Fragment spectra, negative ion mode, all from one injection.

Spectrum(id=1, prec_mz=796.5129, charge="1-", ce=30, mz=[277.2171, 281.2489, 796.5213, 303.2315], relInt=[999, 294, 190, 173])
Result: A weak lead: PS 37:4, C43H76NO10P, [M-H]-. Retention 8.7 min.
Fragment ions: m/z 277.2171 C18H29O2-; m/z 281.2489 C18H33O2-; m/z 796.5213 precursor

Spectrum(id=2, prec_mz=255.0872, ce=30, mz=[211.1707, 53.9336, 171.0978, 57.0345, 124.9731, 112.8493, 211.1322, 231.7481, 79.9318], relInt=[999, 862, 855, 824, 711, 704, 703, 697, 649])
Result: Tentative composition C12H15O6-. This scan alone may not settle the call. The spectrum may be mixed. Retention 8.7 min.

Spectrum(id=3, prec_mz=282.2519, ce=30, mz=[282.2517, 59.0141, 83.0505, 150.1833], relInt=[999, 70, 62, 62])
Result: Tentative composition C18H33O2-. What was isolated is the M+1 isotope of that ion. Retention 8.7 min.

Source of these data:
MS platform: Thermo Orbitrap ID-X Tribrid
Study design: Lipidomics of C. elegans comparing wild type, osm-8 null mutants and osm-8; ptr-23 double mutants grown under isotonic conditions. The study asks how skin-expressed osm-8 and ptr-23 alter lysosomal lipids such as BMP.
Run type: pooled QC
Method: negative mode lipidomics, C18
Sample: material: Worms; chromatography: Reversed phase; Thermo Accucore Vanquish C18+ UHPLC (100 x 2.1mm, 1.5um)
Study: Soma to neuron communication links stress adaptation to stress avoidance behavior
